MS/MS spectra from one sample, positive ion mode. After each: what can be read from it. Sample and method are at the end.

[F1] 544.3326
Dominant, > 33 %	201.1115 [C10H17O4+]
Intermediate, 8–33 %	245.1378 [C12H21O5+], 289.1637 [C14H25O6+], 89.0592 [C4H9O2+], 133.0854 [C6H13O3+]
Minor, ≤ 8 %	333.1894, 183.1012, 227.1285, 177.1131, 377.2161
Result: [M+NH4]+ of C24H46O12; best candidate, uncertain: O=C(CCCCCCC(=O)OCCOCCOCCOCCO)OCCOCCOCCOCCO. Class: Fatty Acyls. Confidence 0.61. RT = 5.4 min.
Chance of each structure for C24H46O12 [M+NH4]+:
O=C(CCCCCCC(=O)OCCOCCOCCOCCO)OCCOCCOCCOCCO 0.61
other 0.39

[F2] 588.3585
Dominant, > 33 %	201.1112 [C10H17O4+]
Intermediate, 8–33 %	245.1364 [C12H21O5+], 289.1630 [C14H25O6+], 460.2627, 133.0849 [C6H13O3+], 89.0590 [C4H9O2+]
Minor, ≤ 8 %	412.1628, 333.1894, 294.0903, 210.8104
Result: C26H54NO13+; most likely C26H50O13 as [M+NH4]+. No structure assigned. Confidence 0.89. RT = 5.5 min.
Chance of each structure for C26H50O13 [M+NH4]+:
O=C(O)CCCCCCC(=O)OCCOCCOCCOCCOCCOCCOCCOCCOCCO (in silico) 0.17
CC(=CCCOCCOCCOCCOCCOCCOCCOCCOCCOCCOCCO)C(=O)O 0.04
other 0.79

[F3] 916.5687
Dominant, > 33 %	89.0591 [C4H9O2+ from *CCOCCO], 133.0853 [C6H13O3+ from *CCOCCOCCO]
Intermediate, 8–33 %	87.0435 [C4H7O2+], 177.1111 [C8H17O4+ from *CCOCCOCCOCCO]
Minor, ≤ 8 %	131.0699 [C6H11O3+], 117.0904 [C6H13O2+], 175.0964 [C8H15O4+], 107.0698, 113.0595, 130.0864
Result: Likely OCCOCCOCCOCCOCCOCCOCCOCCOCCOCCOCCOCCOCCOCCOCCOCCOCCOCCOCCOCCO (C40H82O21, [M+NH4]+). Confidence 0.77. RT = 4.9 min.
Chance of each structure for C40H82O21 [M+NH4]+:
OCCOCCOCCOCCOCCOCCOCCOCCOCCOCCOCCOCCOCCOCCOCCOCCOCCOCCOCCOCCO 0.77
other 0.23

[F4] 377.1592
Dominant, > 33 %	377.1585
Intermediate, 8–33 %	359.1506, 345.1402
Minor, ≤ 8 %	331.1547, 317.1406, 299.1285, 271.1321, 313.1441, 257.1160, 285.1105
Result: C20H25O7+; most likely C20H24O7 as [M+H]+. No structure assigned. RT = 5.2 min

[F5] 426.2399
Dominant, > 33 %	408.2288 [C23H35ClNO3+]
Minor, ≤ 8 %	264.1948, 362.0152, 127.1238, 352.1390, 359.2699, 230.9703
Result: C23H37ClNO4+; most likely C23H36ClNO4 as [M+H]+. No structure assigned. This scan alone may not settle the call. Confidence 0.77. RT = 5.7 min.
Chance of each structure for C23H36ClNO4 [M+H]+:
CC(=CCC1CCCC2(CCCC2C(C)C=CC(O)C=C(Cl)CCO)N1)C(=O)O 0.32
other 0.68

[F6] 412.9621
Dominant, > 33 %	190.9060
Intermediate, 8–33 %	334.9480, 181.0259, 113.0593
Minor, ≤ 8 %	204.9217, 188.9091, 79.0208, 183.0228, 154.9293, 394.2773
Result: Likely inorganic or metal-containing ion. Confidence 0.80. RT = 5.7 min

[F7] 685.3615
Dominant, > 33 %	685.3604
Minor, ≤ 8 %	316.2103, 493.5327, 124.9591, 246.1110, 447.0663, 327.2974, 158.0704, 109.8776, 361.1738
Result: Best ion formula, uncertain: C29H58NaO16+. Another ion of the same compound would help confirm this. RT = 4.9 min

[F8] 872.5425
Dominant, > 33 %	89.0592 [C4H9O2+ from *CCOCCO], 133.0855 [C6H13O3+ from *CCOCCOCCO]
Intermediate, 8–33 %	87.0436 [C4H7O2+], 177.1116 [C8H17O4+ from *CCOCCOCCOCCO]
Minor, ≤ 8 %	131.0700 [C6H11O3+], 107.0699 [C4H11O3+ from *OCCOCCO], 117.0907, 175.0961, 113.0590, 151.0957
Result: Likely OCCOCCOCCOCCOCCOCCOCCOCCOCCOCCOCCOCCOCCOCCOCCOCCOCCOCCOCCO (C38H78O20, [M+NH4]+). Confidence 0.73. RT = 4.8 min.
Chance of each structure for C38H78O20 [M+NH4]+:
OCCOCCOCCOCCOCCOCCOCCOCCOCCOCCOCCOCCOCCOCCOCCOCCOCCOCCOCCO 0.73
other 0.27

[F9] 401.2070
Dominant, > 33 %	401.2060 [precursor], 234.1118 [C13H16NO3+]
Intermediate, 8–33 %	173.0956 [C12H13O+]
Minor, ≤ 8 %	135.0799 [C9H11O+], 161.0957 [C11H13O+], 383.1506, 74.0595 [C3H8NO+], 383.1863, 369.1403, 355.1556
Result: C22H29N2O5+; most likely C22H28N2O5 as [M+H]+. No structure assigned. This scan alone may not settle the call. Confidence 0.82. RT = 5.2 min.
Chance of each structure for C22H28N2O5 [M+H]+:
CC(Cc1ccc(OCC2CNC(=O)O2)cc1)NCC(O)COc1ccccc1 (in silico) 0.16
other 0.84

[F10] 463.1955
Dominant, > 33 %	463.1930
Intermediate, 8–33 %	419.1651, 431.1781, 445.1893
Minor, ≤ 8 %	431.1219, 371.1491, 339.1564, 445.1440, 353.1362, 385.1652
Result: Best ion formula, uncertain: C24H31O9+. RT = 5.7 min

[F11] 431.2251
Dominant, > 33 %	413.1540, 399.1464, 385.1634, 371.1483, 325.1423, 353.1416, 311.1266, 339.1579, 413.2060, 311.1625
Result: Best ion formula, uncertain: C19H36NaO9+. Another ion of the same compound would help confirm this. RT = 5.6 min

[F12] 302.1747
Dominant, > 33 %	302.1749 [precursor], 135.0799 [C9H11O+ from *C(C)(C)c1ccc(O)cc1]
Intermediate, 8–33 %	267.1371 [C18H19O2+]
Minor, ≤ 8 %	74.0595 [C3H8NO+], 242.1153, 284.1365, 242.0825, 270.0729, 270.1078, 274.1086
Result: Likely 4-[2-[4-(3-amino-2-hydroxypropoxy)phenyl]propan-2-yl]phenol, CC(C)(c1ccc(O)cc1)c1ccc(OCC(O)CN)cc1 (C18H23NO3, [M+H]+). Confidence 0.72. RT = 5.0 min.
Chance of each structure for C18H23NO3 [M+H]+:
4-[2-[4-(3-amino-2-hydroxypropoxy)phenyl]propan-2-yl]phenol, CC(C)(c1ccc(O)cc1)c1ccc(OCC(O)CN)cc1 0.72
other 0.28

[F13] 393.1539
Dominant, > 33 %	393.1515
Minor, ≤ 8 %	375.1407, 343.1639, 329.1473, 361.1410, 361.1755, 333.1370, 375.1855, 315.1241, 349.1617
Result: Best ion formula, uncertain: C20H25O8+. RT = 5.3 min

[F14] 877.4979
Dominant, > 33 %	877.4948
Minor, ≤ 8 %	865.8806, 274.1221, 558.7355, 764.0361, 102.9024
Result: Best ion formula, uncertain: C38H78NaO20+. Another ion of the same compound would help confirm this. RT = 4.8 min

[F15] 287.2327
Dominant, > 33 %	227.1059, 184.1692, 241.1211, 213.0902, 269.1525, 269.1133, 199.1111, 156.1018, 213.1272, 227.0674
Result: Best ion formula, uncertain: C15H31N2O3+. This scan alone may not settle the call. RT = 4.8 min

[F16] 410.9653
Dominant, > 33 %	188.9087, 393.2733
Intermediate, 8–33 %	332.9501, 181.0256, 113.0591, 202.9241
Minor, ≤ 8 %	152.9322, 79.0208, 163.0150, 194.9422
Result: Likely inorganic or metal-containing ion. Confidence 0.80. RT = 5.7 min

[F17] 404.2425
Dominant, > 33 %	404.2399 [precursor], 344.2212 [C21H30NO3+]
Minor, ≤ 8 %	372.1445, 386.1601, 344.1515, 358.1689, 386.2041, 344.1165, 326.1408, 372.1068
Result: Composition C23H34NO5+; not identified further. This scan alone may not settle the call. Confidence 0.97. RT = 5.1 min

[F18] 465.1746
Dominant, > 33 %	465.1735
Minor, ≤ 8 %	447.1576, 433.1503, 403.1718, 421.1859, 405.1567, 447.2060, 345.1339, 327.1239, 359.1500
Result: Best ion formula, uncertain: C23H29O10+. This scan alone may not settle the call. RT = 5.4 min

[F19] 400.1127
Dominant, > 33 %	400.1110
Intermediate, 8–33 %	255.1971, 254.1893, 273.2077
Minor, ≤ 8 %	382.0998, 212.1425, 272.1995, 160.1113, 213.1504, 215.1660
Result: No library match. No formula scored well. Losses from the precursor: H2O to 382.0998. Small ions: 160.1113 C11H14N+. RT = 5.6 min

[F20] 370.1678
Dominant, > 33 %	128.0523 [C6H10NS+], 84.0439 [C4H6NO+]
Intermediate, 8–33 %	127.0748 [C7H11O2+], 184.0784 [C9H14NOS+], 109.0642 [C7H9O+], 94.0646 [C6H8N+], 338.1573
Minor, ≤ 8 %	118.0317 [C4H8NOS+], 310.1496, 352.1735
Result: C18H28NO5S+; most likely C18H27NO5S as [M+H]+. No structure assigned. Confidence 0.81. RT = 5.3 min

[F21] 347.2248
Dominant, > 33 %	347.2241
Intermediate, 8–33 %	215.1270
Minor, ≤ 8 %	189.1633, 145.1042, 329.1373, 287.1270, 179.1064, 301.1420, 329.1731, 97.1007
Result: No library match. Tentative formulas, best first: C18H35O4S+ (57% of fragment height). The first would be C18H34O4S as [M+H]+. Assuming C18H35O4S+: peaks explained: 215.1270 C11H19O4+, 189.1633 C14H21+, 179.1064 C11H15O2+, 145.1042 C8H17S+, 97.1007 C7H13+. RT = 5.4 min

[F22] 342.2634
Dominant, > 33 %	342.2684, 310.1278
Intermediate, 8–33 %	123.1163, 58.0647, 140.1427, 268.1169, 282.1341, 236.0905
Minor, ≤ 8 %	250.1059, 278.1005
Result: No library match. No formula scored well. Small ions: 140.1427 C9H18N+, 123.1163 C9H15+, 58.0647 C3H8N+. RT = 5.1 min

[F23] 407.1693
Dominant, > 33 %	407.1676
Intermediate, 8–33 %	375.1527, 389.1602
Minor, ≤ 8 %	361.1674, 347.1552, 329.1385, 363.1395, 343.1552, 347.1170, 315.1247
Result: Best ion formula, uncertain: C21H27O8+. This scan alone may not settle the call. RT = 5.1 min

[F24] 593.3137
Dominant, > 33 %	593.3140 [precursor]
Minor, ≤ 8 %	575.2003, 549.1877, 543.1885, 95.0482 [C6H7O+], 205.0844 [C12H13O3+], 161.0954 [C11H13O+], 255.1360 [C17H19O2+]
Result: Best ion formula, uncertain: C35H46ClN2O4+. This scan alone may not settle the call. Confidence 0.74. RT = 5.6 min

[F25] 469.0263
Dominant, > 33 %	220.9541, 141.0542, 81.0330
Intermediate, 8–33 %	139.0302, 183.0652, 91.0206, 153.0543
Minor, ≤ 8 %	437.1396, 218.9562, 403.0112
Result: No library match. No formula scored well. Small ions: 153.0543 C8H9O3+, 141.0542 C7H9O3+, 81.0330 C5H5O+. RT = 5.5 min

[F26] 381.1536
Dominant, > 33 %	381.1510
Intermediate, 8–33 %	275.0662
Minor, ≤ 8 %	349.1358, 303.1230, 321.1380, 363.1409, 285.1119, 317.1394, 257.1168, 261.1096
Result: Composition C19H25O8+; not identified further. This scan alone may not settle the call. RT = 5.4 min

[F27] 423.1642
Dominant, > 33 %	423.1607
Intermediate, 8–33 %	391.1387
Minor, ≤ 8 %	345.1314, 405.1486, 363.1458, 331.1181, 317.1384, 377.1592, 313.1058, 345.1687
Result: C21H27O9+; most likely C21H26O9 as [M+H]+. No structure assigned. RT = 5.7 min

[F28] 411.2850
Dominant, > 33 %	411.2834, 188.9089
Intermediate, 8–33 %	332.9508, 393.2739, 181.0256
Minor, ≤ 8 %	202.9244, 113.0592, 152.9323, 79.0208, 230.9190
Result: Best ion formula, uncertain: C22H39N2O5+. This scan alone may not settle the call. RT = 5.7 min

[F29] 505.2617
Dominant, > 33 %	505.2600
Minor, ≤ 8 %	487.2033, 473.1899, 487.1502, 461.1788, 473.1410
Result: Composition C22H42NaO11+; not identified further. Another ion of the same compound would help confirm this. RT = 5.3 min

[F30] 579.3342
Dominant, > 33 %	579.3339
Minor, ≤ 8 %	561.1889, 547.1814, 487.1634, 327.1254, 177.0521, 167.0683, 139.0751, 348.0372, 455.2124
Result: Composition C26H52NaO12+; not identified further. Another ion of the same compound would help confirm this. RT = 5.7 min

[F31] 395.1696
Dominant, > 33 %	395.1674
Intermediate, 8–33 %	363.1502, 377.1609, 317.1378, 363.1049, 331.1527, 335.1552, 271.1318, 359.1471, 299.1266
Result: Composition C20H27O8+; not identified further. This scan alone may not settle the call. RT = 5.0 min

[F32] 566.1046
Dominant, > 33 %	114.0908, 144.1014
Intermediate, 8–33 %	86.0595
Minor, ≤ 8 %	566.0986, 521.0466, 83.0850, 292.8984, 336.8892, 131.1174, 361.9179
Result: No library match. No formula scored well. Small ions: 144.1014 C7H14NO2+, 114.0908 C6H12NO+, 86.0595 C4H8NO+, 83.0850 C6H11+. RT = 5.5 min

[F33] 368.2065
Dominant, > 33 %	308.1846 [C17H26NO4+], 368.2058 [precursor]
Intermediate, 8–33 %	102.0544 [C4H8NO2+], 309.1877
Minor, ≤ 8 %	155.1062 [C9H15O2+], 95.0850 [C7H11+], 336.1796, 216.1376, 248.1635, 276.1585
Result: C19H30NO6+; most likely C19H29NO6 as [M+H]+. No structure assigned. Confidence 0.87. RT = 4.9 min

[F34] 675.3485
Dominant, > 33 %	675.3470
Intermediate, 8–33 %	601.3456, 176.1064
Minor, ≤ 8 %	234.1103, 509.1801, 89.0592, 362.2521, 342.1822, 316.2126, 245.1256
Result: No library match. No formula scored well. Losses from the precursor: C2H2O3 to 601.3456. Small ions: 89.0592 C4H9O2+. RT = 4.9 min

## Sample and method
Source given for the study: environmental samples
MS platform: LTQ Orbitrap Elite
Material: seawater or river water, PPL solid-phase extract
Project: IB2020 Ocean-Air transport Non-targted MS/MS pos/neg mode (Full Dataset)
